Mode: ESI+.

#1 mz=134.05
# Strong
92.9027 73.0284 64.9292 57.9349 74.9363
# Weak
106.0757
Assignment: Reads as inorganic or metal-containing ion. A better scan would help confirm this. RT 627 s.

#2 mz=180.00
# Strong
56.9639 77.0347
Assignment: Reads as inorganic or metal-containing ion. A better scan would help confirm this. RT 629 s.

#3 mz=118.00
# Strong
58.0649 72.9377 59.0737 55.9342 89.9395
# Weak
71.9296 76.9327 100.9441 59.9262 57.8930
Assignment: Reads as inorganic or metal-containing ion. RT 628 s.

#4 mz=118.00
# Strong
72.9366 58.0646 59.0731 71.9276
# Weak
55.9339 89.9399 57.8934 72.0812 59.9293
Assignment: Reads as inorganic or metal-containing ion. RT 626 s.

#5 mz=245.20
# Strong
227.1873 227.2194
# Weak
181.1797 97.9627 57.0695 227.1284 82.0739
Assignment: Reads as inorganic or metal-containing ion. A better scan would help confirm this. RT 629 s.

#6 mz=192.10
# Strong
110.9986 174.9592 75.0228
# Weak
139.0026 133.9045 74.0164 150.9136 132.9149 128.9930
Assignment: Reads as inorganic or metal-containing ion. A better scan would help confirm this. RT 625 s.

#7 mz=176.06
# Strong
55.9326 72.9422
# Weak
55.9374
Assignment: Reads as inorganic or metal-containing ion. A better scan would help confirm this. RT 630 s.

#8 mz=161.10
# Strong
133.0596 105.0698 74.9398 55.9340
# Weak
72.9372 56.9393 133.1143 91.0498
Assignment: Reads as inorganic or metal-containing ion. A better scan would help confirm this. RT 626 s.

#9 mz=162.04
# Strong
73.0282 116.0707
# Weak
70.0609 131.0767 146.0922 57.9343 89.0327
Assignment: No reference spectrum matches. No formula scored well. Low-mass fragments fit 73.0282 C3H5O2+. RT 627 s.

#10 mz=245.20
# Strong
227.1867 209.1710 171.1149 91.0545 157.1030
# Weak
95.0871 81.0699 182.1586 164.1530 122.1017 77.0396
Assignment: Reads as inorganic or metal-containing ion. A better scan would help confirm this. RT 626 s.

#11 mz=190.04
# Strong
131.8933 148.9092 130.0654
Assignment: Reads as inorganic or metal-containing ion. A better scan would help confirm this. RT 630 s.

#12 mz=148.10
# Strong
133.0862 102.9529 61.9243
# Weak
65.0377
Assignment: Reads as inorganic or metal-containing ion. A better scan would help confirm this. RT 625 s.

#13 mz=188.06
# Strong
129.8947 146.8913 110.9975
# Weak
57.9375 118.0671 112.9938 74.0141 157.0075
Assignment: Reads as inorganic or metal-containing ion. A better scan would help confirm this. RT 627 s.

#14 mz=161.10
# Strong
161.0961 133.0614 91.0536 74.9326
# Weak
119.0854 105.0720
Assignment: Reads as inorganic or metal-containing ion. A better scan would help confirm this. RT 628 s.

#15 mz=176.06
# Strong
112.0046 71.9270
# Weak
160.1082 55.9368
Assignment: Reads as inorganic or metal-containing ion. A better scan would help confirm this. RT 627 s.

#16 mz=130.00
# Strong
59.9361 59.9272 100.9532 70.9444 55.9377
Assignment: Reads as inorganic or metal-containing ion. A better scan would help confirm this. RT 626 s.

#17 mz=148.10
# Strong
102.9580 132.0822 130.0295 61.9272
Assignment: Reads as inorganic or metal-containing ion. A better scan would help confirm this. RT 628 s.

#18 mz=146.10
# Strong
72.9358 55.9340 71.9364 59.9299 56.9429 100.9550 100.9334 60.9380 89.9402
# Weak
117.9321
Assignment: Reads as inorganic or metal-containing ion. RT 625 s.

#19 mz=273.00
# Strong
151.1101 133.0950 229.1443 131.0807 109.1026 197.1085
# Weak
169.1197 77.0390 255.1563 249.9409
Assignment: Reads as inorganic or metal-containing ion. A better scan would help confirm this. RT 627 s.

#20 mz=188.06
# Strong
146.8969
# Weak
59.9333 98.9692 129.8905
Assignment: Reads as inorganic or metal-containing ion. A better scan would help confirm this. RT 630 s.

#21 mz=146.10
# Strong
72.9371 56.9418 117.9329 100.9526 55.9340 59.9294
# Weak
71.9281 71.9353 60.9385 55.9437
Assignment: Reads as inorganic or metal-containing ion. RT 628 s.

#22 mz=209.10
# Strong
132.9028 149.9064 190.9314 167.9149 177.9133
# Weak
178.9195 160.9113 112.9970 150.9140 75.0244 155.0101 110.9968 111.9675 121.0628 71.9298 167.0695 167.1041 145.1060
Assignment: Reads as inorganic or metal-containing ion. RT 626 s.

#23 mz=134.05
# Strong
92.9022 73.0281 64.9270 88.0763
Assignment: Reads as inorganic or metal-containing ion. A better scan would help confirm this. RT 630 s.

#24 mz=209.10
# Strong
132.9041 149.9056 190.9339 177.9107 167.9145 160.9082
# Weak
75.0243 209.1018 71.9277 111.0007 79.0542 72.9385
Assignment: Reads as inorganic or metal-containing ion. RT 629 s.

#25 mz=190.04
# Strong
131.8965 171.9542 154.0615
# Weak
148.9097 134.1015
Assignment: Reads as inorganic or metal-containing ion. A better scan would help confirm this. RT 627 s.

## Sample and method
Organism or sample type: Mus musculus
Mass spectrometer: ABI Sciex 5600 TripleTOF
This injection: treatment: none (chow diet); genotype: Ahr heterozygous (Ahr+/-); material: serum; chromatography: Reversed phase; ACQUITY UPLC BEH C18 (100 x 2.1mm,1.7um)
Study: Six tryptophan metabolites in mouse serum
